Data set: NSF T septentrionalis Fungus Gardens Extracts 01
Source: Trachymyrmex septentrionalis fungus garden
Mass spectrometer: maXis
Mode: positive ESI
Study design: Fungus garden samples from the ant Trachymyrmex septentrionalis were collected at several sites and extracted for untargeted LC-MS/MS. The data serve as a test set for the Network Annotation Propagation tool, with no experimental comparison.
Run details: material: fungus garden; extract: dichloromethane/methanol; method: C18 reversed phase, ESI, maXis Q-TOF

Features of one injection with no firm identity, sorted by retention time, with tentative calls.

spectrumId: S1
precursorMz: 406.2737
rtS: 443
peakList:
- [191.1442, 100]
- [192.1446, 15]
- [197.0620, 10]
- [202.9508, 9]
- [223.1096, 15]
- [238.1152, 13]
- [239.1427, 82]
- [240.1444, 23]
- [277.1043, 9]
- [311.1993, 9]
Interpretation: Ion formula probably C27H36NO2+. A better scan would help confirm this.

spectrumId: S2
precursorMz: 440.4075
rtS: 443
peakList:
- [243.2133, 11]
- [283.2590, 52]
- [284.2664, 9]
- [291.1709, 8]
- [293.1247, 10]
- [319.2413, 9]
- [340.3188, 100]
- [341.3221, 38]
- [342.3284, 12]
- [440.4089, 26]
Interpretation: Ion formula probably C27H54NO3+. A better scan would help confirm this.

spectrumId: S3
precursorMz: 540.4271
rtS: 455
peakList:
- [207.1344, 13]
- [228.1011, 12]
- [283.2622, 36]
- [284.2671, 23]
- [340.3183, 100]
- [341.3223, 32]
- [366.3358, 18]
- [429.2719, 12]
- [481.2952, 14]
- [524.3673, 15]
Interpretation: Ion formula probably C31H58NO6+. A better scan would help confirm this.

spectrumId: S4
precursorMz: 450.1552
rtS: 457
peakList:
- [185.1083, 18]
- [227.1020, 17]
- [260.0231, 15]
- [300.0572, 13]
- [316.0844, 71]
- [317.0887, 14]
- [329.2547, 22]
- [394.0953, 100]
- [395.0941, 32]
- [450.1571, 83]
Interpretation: Ion formula probably C26H28NO2S2+. A better scan would help confirm this.

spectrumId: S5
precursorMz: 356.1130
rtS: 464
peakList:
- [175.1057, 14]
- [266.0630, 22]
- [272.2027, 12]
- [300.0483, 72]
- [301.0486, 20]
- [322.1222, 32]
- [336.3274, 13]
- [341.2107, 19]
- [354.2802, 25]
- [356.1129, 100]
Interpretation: Ion formula probably C20H22NOS2+. A better scan would help confirm this.

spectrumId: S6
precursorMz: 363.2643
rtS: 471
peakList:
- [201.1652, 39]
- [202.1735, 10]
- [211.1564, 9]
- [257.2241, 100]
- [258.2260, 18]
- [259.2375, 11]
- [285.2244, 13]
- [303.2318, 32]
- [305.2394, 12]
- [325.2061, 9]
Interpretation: Ion formula probably C21H35N2O3+. A better scan would help confirm this.

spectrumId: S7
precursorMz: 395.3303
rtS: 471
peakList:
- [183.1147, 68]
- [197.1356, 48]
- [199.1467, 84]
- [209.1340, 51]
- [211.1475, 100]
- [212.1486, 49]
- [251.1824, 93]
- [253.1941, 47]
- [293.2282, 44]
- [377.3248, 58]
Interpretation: Composition C28H43O+; not identified further. Much of the strong signal is not assigned to this ion.

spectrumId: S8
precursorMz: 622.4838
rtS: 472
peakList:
- [201.1676, 17]
- [211.1562, 19]
- [257.2267, 20, "C19H29+"]
- [258.2305, 21]
- [303.2303, 100, "C20H31O2+"]
- [304.2353, 23]
- [319.2492, 16, "C20H33NO2+•"]
- [321.2449, 17, "C23H31N+•"]
- [322.1706, 15, "C25H22+•"]
- [475.3149, 15]
Interpretation: Composition C40H64NO4+; not identified further. A better scan would help confirm this.

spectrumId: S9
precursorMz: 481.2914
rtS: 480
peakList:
- [225.0408, 3]
- [355.2230, 87, "C21H32NaO3+"]
- [356.2231, 21]
- [481.2910, 100, "C28H42NaO5+ (precursor)"]
Interpretation: Ion formula probably C28H42NaO5+. This ion alone may not settle the call.

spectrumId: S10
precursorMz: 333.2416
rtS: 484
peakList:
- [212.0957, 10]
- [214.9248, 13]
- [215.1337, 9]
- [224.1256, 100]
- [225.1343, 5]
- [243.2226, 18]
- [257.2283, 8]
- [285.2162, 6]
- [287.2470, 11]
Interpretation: Ion formula probably C19H34NaO3+. This ion alone may not settle the call. Much of the strong signal is not assigned to this ion.

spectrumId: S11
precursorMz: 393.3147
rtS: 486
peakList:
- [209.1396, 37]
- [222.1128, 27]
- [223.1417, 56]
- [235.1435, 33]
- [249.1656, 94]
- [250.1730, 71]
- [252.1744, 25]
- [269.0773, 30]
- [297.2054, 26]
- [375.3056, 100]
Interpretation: Ion formula probably C28H41O+.

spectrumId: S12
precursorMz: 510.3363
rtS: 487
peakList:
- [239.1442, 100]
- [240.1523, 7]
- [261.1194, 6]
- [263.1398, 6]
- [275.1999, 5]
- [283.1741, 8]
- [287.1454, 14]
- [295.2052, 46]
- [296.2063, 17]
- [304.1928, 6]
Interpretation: Ion formula probably C35H44NO2+. A better scan would help confirm this.

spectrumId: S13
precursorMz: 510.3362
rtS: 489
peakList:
- [191.1422, 80, "C13H19O+"]
- [239.1438, 100, "C17H19O+"]
- [240.1474, 7]
- [241.1462, 7]
- [265.1671, 8]
- [287.1421, 8, "C21H19O+"]
- [295.2067, 69, "C21H27O+"]
- [296.2106, 14]
- [343.2027, 54]
- [344.2111, 10]
Interpretation: Ion C35H44NO2+, likely [M+NH4]+ of C35H40O2; structure open. A better scan would help confirm this.

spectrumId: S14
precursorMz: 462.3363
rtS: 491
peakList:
- [191.1434, 100, "C13H19O+"]
- [192.1446, 14]
- [241.1225, 4, "C16H17O2+"]
- [259.1301, 5]
- [295.2052, 70, "C21H27O+"]
- [296.2089, 18]
- [429.2751, 26]
- [447.2874, 24]
- [459.3083, 22]
- [460.3126, 17]
Interpretation: Ion C31H44NO2+, likely [M+NH4]+ of C31H40O2; structure open.

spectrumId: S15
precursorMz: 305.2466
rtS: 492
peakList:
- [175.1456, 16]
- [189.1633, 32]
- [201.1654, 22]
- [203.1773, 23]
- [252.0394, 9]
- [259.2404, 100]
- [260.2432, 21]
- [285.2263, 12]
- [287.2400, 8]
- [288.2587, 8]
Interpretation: Composition C20H33O2+; not identified further. A better scan would help confirm this.

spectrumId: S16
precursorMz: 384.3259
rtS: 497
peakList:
- [187.1482, 54, "C14H19+"]
- [225.1668, 12]
- [243.1733, 23, "C17H23O+"]
- [285.2208, 22, "C20H29O+ (loss of C6H13N)"]
- [300.2318, 51, "C20H30NO+ (loss of C6H12)"]
- [302.2444, 33]
- [326.2474, 30, "C22H32NO+ (loss of C4H10)"]
- [342.2790, 22, "C23H36NO+ (loss of C3H6)"]
- [382.3093, 94]
- [384.3254, 100, "C26H42NO+ (precursor)"]
Interpretation: Ion C26H42NO+, likely [M+H]+ of C26H41NO; structure open.

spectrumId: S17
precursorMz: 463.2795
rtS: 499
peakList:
- [270.8671, 5]
- [295.2225, 6]
- [297.1022, 5]
- [355.2242, 64, "C21H32NaO3+"]
- [356.2287, 16]
- [429.2594, 5]
- [431.3823, 4]
- [447.2804, 6]
- [460.2689, 4]
- [463.2802, 100, "C28H40NaO4+ (precursor)"]
Interpretation: Ion formula probably C28H40NaO4+. A better scan would help confirm this.
Possible structures for C28H40O4 [M+Na]+ (probability): Jiangxienone, CC(C)C(C)C=CC(C)C1CCC2C(=CC(=O)OC3(C)CCC=CC3=O)C(=O)CCC21C (22%) | not listed (78%)

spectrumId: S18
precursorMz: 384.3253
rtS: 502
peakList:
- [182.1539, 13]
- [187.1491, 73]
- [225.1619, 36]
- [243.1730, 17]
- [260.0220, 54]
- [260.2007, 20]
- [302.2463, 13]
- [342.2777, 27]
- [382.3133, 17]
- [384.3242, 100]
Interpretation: Ion formula probably C26H42NO+.

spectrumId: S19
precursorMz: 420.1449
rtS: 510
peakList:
- [168.9976, 17]
- [253.1576, 92, "C18H21O+"]
- [260.0187, 24, "C13H10NOS2+"]
- [261.0239, 23]
- [286.0348, 19, "C15H12NOS2+"]
- [316.0777, 41, "C20H14NOS+"]
- [327.2575, 22]
- [364.0826, 100, "C21H18NOS2+ (loss of C4H8)"]
- [367.1018, 17]
- [420.1412, 39, "C25H26NOS2+ (precursor)"]
Interpretation: Ion formula probably C25H26NOS2+. A better scan would help confirm this.

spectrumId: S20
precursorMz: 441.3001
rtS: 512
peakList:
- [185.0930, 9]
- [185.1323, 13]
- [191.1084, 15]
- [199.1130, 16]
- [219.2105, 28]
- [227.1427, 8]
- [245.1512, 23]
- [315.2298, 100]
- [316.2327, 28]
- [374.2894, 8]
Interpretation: Ion C28H41O4+, likely [M+H]+ of C28H40O4; structure open.

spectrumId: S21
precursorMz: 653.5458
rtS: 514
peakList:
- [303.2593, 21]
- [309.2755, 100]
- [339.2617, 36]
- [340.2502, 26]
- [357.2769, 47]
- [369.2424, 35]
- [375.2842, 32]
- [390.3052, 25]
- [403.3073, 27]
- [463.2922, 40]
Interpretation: No confident match or formula.

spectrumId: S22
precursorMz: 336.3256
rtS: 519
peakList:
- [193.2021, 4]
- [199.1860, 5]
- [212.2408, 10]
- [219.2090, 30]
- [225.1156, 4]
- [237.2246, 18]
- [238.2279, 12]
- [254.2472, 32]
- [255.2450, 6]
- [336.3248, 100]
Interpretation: Composition C22H42NO+; not identified further. A better scan would help confirm this.

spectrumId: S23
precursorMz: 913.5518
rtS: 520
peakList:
- [211.1329, 90, "C12H19O3+"]
- [229.1434, 100, "C12H21O4+"]
- [311.2233, 13]
- [329.2330, 21, "C18H33O5+"]
- [339.1777, 23]
- [357.1905, 27, "C18H29O7+"]
- [439.2679, 55, "C24H39O7+"]
- [440.2736, 17]
- [457.2781, 48, "C24H41O8+"]
- [458.2823, 15]
Interpretation: Ion formula probably C48H81O16+.

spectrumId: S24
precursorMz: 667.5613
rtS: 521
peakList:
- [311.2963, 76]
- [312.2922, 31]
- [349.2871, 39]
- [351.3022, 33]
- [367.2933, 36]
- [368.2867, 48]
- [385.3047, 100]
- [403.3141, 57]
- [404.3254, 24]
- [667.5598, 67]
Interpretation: Ion formula probably C39H75N2O6+. A better scan would help confirm this.

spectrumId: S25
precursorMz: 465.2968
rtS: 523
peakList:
- [191.1213, 12]
- [224.0690, 5]
- [232.1289, 7]
- [235.1251, 6]
- [250.1613, 7]
- [306.2073, 7]
- [357.2386, 54, "C21H34NaO3+"]
- [358.2531, 9]
- [375.2689, 5, "C27H35O+ (loss of CH7NaO3)"]
- [465.2983, 100, "C28H42NaO4+ (precursor)"]
Interpretation: Ion formula probably C28H42NaO4+. This ion alone may not settle the call.

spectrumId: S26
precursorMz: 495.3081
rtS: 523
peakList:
- [167.9882, 2]
- [191.1425, 2, "C13H19O+"]
- [234.2024, 2]
- [267.1433, 2]
- [284.2972, 3]
- [299.2670, 2]
- [333.0746, 3]
- [355.2252, 29]
- [356.2261, 5]
- [495.3076, 100, "C29H44NaO5+ (precursor)"]
Interpretation: Ion C29H44NaO5+, likely [M+Na]+ of C29H44O5; structure open. A better scan would help confirm this.

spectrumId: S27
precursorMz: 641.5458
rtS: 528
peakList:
- [349.2888, 34, "C26H37+"]
- [350.2812, 24, "C22H38O3+•"]
- [367.2993, 31]
- [368.2839, 23]
- [371.3289, 12]
- [385.3056, 100, "C21H41N2O4+"]
- [386.3068, 30]
- [403.3160, 43, "C21H43N2O5+"]
- [404.3222, 15]
- [641.5489, 27, "C37H73N2O6+ (precursor)"]
Interpretation: Ion C37H73N2O6+, likely [M+H]+ of C37H72N2O6; structure open.

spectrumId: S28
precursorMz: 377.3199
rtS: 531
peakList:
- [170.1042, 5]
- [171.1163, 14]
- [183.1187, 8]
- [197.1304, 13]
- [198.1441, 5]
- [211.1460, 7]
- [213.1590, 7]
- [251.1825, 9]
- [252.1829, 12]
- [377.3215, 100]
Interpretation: Ion formula probably C28H41+.

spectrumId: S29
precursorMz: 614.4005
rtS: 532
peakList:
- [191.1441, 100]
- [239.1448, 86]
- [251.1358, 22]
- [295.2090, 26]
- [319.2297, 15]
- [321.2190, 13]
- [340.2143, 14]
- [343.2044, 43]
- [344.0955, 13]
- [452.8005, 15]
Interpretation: Ion formula probably C43H52NO2+. A better scan would help confirm this.

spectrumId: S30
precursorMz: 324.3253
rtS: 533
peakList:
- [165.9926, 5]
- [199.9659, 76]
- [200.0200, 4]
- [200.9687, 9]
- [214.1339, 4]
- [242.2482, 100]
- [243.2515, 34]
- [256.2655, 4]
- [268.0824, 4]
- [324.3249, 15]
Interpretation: Ion C21H42NO+, likely [M+H]+ of C21H41NO; structure open.
